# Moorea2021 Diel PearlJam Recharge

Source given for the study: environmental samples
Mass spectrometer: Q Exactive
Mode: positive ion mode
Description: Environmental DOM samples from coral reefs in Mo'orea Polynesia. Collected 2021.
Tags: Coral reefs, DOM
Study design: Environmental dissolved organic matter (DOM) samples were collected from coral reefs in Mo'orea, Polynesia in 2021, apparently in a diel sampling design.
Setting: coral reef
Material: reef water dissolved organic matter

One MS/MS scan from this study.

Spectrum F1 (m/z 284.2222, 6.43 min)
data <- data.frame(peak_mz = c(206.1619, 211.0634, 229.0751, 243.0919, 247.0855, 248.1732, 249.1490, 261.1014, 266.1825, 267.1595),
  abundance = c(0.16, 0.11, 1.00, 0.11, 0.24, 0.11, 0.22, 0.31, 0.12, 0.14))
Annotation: Tentative composition C16H30NO3+. This scan alone may not settle the call. Some main peaks are unassigned, so the spectrum may be mixed.
